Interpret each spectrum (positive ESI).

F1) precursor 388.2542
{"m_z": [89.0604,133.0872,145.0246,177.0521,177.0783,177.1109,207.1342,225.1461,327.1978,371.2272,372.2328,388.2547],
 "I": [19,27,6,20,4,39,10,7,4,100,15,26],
 "annotation": ["C4H9O2+","","","","","C8H17O4+","","C13H21O3+","C14H31O8+ (C2H7NO lost)","C16H35O9+ (NH3 lost)","","precursor"]}
Result: Composition C16H38NO9+; not identified further. This scan alone may not settle the call. Observed at 1.8 min.

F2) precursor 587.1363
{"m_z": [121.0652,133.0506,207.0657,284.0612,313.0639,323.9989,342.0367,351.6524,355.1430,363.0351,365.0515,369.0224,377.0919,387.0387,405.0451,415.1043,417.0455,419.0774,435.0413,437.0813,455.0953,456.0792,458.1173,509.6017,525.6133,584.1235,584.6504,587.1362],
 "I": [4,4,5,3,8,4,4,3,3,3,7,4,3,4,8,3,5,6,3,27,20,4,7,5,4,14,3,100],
 "annotation": ["C8H9O+","C5H9O4+","C11H11O4+","","","","","","","C16H11O10+","C16H13O10+","","C11H21O14+","","","","C19H13O11+","","","","","","","","","","","precursor"]}
Result: Ion formula probably C26H28NaO14+. Observed at 2.3 min.
Chance of each structure for C26H28O14 [M+Na]+: Isovitexin 2''-O-arabinoside, O=c1cc(-c2ccc(O)cc2)oc2cc(O)c(C3OC(CO)C(O)C(O)C3OC3OCC(O)C(O)C3O)c(O)c12, p=18%; O=c1cc(-c2ccc(O)cc2)oc2c(C3OC(CO)C(O)C(O)C3OC3OC(CO)C(O)C3O)c(O)cc(O)c12, p=9%; something else, p=73%

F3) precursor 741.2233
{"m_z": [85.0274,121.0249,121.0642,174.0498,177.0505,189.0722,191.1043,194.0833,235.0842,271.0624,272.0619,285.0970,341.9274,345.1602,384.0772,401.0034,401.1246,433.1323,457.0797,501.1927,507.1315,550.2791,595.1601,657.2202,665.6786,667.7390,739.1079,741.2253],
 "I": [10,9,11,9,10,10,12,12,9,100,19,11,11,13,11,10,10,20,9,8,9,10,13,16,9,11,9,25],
 "annotation": ["C4H5O2+","","C8H9O+","","","","C12H15O2+","","","C8H15O10+","","C13H17O7+","","C27H21+","","","","C18H25O12+","C15H21O16+","","C20H27O15+","","C27H31O15+","","","","","precursor"]}
Result: Ion formula probably C33H41O19+. Observed at 2.0 min.
Chance of each structure for C33H40O19 [M+H]+: CC1OC(OC2C(OC3C(CO)OC(Oc4cc(O)c5c(=O)c(-c6ccc(O)cc6)coc5c4)C(O)C3O)OC(CO)C(O)C2O)C(O)C(O)C1O, p=14%; CC1OC(Oc2ccc3c(=O)c(OC4OC(CO)C(O)C(O)C4OC4OC(CO)C(O)C(O)C4O)c(-c4ccc(O)cc4)oc3c2)C(O)C(O)C1O, p=4%; something else, p=82%

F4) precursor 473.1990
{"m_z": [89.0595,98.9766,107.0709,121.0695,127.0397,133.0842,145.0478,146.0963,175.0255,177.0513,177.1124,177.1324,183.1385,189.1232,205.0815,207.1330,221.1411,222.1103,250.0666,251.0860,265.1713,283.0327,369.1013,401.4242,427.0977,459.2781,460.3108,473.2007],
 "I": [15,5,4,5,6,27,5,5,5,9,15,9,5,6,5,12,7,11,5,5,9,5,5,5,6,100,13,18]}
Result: Ion formula probably C22H33O11+. This scan alone may not settle the call. Some main peaks are unassigned, so the spectrum may be mixed. Observed at 2.1 min.

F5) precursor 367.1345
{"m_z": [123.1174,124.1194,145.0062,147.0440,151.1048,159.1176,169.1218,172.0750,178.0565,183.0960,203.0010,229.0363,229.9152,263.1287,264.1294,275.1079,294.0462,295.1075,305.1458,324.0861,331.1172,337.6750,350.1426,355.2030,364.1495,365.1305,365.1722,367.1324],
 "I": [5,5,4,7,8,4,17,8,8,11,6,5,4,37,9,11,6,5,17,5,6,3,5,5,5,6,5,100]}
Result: Ion formula probably C16H24NaO8+. This scan alone may not settle the call. Observed at 1.9 min.

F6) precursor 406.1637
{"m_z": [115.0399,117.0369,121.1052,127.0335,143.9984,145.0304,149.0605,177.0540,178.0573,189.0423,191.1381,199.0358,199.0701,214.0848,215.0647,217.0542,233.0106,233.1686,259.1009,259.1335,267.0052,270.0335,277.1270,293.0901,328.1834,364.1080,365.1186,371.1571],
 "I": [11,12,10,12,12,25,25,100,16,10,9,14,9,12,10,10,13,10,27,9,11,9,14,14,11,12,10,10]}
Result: Ion formula probably C24H24NO5+. This scan alone may not settle the call. Observed at 1.8 min.

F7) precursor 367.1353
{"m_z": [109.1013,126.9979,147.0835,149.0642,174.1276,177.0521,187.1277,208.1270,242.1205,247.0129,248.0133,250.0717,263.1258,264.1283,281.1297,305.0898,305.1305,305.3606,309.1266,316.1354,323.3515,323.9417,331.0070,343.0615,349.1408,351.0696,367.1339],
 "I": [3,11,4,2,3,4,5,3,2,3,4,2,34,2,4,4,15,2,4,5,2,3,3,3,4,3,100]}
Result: Ion formula probably C16H24NaO8+. This scan alone may not settle the call. Observed at 1.9 min.

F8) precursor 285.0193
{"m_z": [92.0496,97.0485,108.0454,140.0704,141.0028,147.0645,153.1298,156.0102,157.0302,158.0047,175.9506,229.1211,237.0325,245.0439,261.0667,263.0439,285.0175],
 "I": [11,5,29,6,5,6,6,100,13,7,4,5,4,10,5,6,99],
 "annotation": ["C6H6N+ from *c1ccc(N)cc1","","","","","C7H7N4+","","C6H6NO2S+ from *S(=O)(=O)c1ccc(N)cc1","C7H9O2S+","","","","","","","","precursor"]}
Result: [M+H]+ of C10H9ClN4O2S, probably Sulfachloropyridazine, Nc1ccc(S(=O)(=O)Nc2ccc(Cl)nn2)cc1. Likely class: Benzene and substituted derivatives. Observed at 2.3 min.
Chance of each structure for C10H9ClN4O2S [M+H]+: Sulfachloropyridazine, Nc1ccc(S(=O)(=O)Nc2ccc(Cl)nn2)cc1, p=85%; Sulfaclozine, Nc1ccc(S(=O)(=O)Nc2cncc(Cl)n2)cc1, p=4%; something else, p=11%

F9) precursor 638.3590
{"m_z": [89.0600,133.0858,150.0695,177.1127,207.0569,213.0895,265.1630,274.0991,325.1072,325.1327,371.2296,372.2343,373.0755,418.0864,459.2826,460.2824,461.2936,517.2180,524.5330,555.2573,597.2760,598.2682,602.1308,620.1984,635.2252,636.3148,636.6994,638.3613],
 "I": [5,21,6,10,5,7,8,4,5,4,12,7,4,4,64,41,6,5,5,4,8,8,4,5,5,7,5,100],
 "annotation": ["C4H9O2+","C6H13O3+","","C8H17O4+","","C14H13O2+","C12H25O6+","","C19H17O5+","","C16H35O9+","","","","","","","","","","","","","","","","","precursor"]}
Result: Composition C26H56NO16+; not identified further. This scan alone may not settle the call. Observed at 2.0 min.

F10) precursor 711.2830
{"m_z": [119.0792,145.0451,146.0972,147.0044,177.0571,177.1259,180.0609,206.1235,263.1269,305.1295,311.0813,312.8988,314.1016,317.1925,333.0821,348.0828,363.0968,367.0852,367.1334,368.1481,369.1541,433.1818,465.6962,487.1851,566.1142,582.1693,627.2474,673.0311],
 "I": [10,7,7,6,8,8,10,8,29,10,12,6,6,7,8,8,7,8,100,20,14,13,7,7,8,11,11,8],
 "annotation": ["","C4H10NaO4+","","C6H4NaO3+","","","","","","","","","","","C13H17O10+","","","","","","","","","","","","",""]}
Result: Composition C32H48NaO16+; not identified further. This scan alone may not settle the call. Observed at 1.9 min.

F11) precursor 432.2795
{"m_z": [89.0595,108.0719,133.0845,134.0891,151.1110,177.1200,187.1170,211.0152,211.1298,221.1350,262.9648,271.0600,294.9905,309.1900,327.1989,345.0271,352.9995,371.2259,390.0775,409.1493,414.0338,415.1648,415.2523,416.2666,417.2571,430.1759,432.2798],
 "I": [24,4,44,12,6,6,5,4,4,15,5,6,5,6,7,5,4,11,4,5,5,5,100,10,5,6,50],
 "annotation": ["C4H9O2+ from *CCOCCO","","C6H13O3+ from *CCOCCOCCO","","C10H15O+","","","","","","","","","","C14H31O8+ from *OCCOCCOCCOCCOCCOCCOCCO","","","C16H35O9+ from *OCCOCCOCCOCCOCCOCCOCCOCCO","","","","","C18H39O10+ (NH3 lost)","","","","precursor"]}
Result: [M+NH4]+ of C18H38O10, probably Nonaethylene glycol, OCCOCCOCCOCCOCCOCCOCCOCCOCCO. This scan alone may not settle the call. Observed at 2.0 min.
Chance of each structure for C18H38O10 [M+NH4]+: Nonaethylene glycol, OCCOCCOCCOCCOCCOCCOCCOCCOCCO, p=81%; something else, p=19%

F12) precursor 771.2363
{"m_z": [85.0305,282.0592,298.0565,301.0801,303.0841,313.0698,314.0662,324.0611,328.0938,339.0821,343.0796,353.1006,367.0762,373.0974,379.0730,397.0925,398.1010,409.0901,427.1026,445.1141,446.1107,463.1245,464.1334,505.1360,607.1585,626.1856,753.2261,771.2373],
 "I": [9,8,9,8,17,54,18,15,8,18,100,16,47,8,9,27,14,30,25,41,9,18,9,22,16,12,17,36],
 "annotation": ["","","","","C16H15O6+","C17H13O6+","","","","","C18H15O7+","C20H17O6+","","","","","","C22H17O8+","","","","","","","C28H31O15+","","C34H41O19+ (H2O lost)","precursor"]}
Result: [M+H]+ of C34H42O20; a weak lead is 7-O-[alpha-rhamnosyl-(1->2)-glucosyl]isoscoparin, COc1cc(-c2cc(=O)c3c(O)c(C4OC(CO)C(O)C(O)C4O)c(OC4OC(CO)C(O)C(O)C4OC4OC(C)C(O)C(O)C4O)cc3o2)ccc1O or something close to it. Likely class: Flavonoids. Observed at 2.2 min.

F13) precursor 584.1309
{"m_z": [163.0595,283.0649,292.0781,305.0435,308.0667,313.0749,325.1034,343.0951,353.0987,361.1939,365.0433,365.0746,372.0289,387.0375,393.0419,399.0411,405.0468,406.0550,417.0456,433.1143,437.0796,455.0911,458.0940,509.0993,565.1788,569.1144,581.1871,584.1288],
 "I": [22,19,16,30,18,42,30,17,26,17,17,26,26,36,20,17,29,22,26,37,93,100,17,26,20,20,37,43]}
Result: Mass differences fit C2H5NO2 to 509.0993, C5H7NO3 to 455.0911. Observed at 2.3 min.

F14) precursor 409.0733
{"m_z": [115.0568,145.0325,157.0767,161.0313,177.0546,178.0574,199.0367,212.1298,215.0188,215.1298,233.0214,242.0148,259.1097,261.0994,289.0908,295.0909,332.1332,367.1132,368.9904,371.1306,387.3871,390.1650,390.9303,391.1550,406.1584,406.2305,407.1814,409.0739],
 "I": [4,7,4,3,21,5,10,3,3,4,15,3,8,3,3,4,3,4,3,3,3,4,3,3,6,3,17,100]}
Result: Ion formula probably C16H18NaO11+. This scan alone may not settle the call. Observed at 1.7 min.

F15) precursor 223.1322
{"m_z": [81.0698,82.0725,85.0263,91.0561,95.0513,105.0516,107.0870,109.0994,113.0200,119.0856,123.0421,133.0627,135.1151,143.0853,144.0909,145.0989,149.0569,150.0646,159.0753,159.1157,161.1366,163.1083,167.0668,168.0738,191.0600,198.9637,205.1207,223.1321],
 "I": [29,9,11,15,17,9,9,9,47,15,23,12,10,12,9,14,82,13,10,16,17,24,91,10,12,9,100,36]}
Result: Composition C13H19O3+; not identified further. This scan alone may not settle the call. Some main peaks are unassigned, so the spectrum may be mixed. Observed at 1.9 min.

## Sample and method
Source: Citrus sinensis
MS platform: maXis 4G
Material: leaf
Extract: ethanol (100%)
Project: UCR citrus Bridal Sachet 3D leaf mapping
